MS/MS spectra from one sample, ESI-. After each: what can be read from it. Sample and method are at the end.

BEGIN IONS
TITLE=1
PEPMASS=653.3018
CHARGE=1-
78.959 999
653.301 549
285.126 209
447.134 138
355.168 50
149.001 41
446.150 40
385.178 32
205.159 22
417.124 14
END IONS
Ion formula probably C33H51O9P2-. RT 1.2 min. Energy setting: 35.
Fragment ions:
  653.301 = precursor
  447.134 = C19H29O8P2-
  355.168 = C18H28O5P-
  285.126 = C14H22O4P-
  149.001 = C4H6O4P-
  78.959 = O3P-

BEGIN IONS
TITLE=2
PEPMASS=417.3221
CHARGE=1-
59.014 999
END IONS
Composition C23H45O6-; not identified further. This scan alone may not settle the call. RT 1.2 min. Energy setting: 35.
Fragment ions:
  59.014 = C2H3O2-

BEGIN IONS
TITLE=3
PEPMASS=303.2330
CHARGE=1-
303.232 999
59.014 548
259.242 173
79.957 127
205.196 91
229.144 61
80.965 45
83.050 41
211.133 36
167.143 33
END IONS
Likely formula C20H32O2 ([M-H]-, ion C20H31O2-). RT 1.1 min. Energy setting: 35.
Fragment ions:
  303.232 = precursor
  259.242 = C19H31- (CO2 lost)
  205.196 = C15H25- (C5H6O2 lost)
  167.143 = C11H19O- (C9H12O lost)
  83.050 = C5H7O-
  59.014 = C2H3O2-

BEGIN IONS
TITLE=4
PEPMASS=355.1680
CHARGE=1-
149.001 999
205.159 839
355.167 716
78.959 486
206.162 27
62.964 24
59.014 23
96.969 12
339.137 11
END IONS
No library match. Candidate ion formulas, none certain: C18H28O5P- (95% of fragment height). The first would be C18H29O5P as [M-H]-. Assuming C18H28O5P-: assigned ions: 205.159 C14H21O-, 149.001 C4H6O4P-, 78.959 O3P-. RT 1.2 min. Energy setting: 35.

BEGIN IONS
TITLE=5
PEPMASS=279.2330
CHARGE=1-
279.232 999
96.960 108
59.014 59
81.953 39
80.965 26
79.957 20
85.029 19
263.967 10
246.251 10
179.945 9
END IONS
Composition C18H31O2-; not identified further. RT 1.1 min. Energy setting: 35.

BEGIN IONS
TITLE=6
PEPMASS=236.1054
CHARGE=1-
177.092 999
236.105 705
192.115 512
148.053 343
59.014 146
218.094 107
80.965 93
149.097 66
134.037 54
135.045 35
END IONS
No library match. Candidate ion formulas, none certain: C9H19NO4P- (81% of fragment height). Neutral losses: H2O to 218.094, CO2 to 192.115. By mass alone: 59.014 C2H3O2-. RT 1.2 min. Energy setting: 35.

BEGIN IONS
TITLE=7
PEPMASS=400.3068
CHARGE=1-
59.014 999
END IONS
Composition C22H42NO5-; not identified further. This scan alone may not settle the call. RT 1.2 min. Energy setting: 35.
Fragment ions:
  59.014 = C2H3O2-

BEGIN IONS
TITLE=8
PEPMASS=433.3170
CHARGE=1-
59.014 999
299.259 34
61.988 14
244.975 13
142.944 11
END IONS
A weak lead: MG 18:0;O, C21H42O5, [M+CH3COO]-. RT 1.2 min. Energy setting: 35.
Fragment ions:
  59.014 = C2H3O2-

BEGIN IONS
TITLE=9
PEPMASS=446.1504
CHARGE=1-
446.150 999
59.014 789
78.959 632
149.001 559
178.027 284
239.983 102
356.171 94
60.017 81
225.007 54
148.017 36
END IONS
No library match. Candidate ion formulas, none certain: C19H30NO7P2- (86% of fragment height). The first would be C19H31NO7P2 as [M-H]-. Assuming C19H30NO7P2-: fragments: 239.983 C5H8NO6P2-, 225.007 C6H11O5P2-, 178.027 C5H9NO4P-, 149.001 C4H6O4P-, 148.017 C4H7NO3P-, 78.959 O3P-, 59.014 C2H3O2-. RT 1.2 min. Energy setting: 35.

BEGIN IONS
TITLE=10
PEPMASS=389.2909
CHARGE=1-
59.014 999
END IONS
Composition C21H41O6-; not identified further. This scan alone may not settle the call. RT 1.2 min. Energy setting: 35.
Fragment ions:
  59.014 = C2H3O2-

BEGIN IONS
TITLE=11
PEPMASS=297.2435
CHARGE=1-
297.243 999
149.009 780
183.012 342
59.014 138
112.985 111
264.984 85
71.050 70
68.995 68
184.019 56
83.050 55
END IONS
Likely formula C18H34O3 ([M-H]-, ion C18H33O3-). RT 1.2 min. Energy setting: 35.

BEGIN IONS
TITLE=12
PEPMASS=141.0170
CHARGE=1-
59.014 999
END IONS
Likely salt cluster ion: C4H6O4Na-. This scan alone may not settle the call. RT 1.2 min. Energy setting: 35.

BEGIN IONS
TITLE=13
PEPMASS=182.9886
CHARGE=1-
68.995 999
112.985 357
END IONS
Composition C3HF6O2-; not identified further. This scan alone may not settle the call. RT 1.2 min. Energy setting: 35.
Fragment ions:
  112.985 = C2F3O2- (CHF3 lost)
  68.995 = CF3- (C2HF3O2 lost)

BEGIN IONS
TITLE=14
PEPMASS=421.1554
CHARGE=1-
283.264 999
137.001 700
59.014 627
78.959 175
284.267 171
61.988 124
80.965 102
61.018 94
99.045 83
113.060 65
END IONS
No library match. No confident formula. By mass alone: 113.060 C6H9O2-, 99.045 C5H7O2-, 59.014 C2H3O2-. RT 1.2 min. Energy setting: 35.

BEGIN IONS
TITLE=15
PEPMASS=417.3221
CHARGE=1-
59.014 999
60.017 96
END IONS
Composition C23H45O6-; not identified further. RT 1.2 min. Energy setting: 35.
Fragment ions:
  59.014 = C2H3O2-

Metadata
Organism or sample type: Homo sapiens
Instrument: Thermo Orbitrap Fusion Lumos Tribrid
Preparation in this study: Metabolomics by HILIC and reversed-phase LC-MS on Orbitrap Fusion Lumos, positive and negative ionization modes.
This injection: treatment: rapamycin (mTOR inhibitor); method: HILIC negative mode; material: CAR-T cells; health: leukemia, short-term responder to CD19 CAR T therapy
Dataset: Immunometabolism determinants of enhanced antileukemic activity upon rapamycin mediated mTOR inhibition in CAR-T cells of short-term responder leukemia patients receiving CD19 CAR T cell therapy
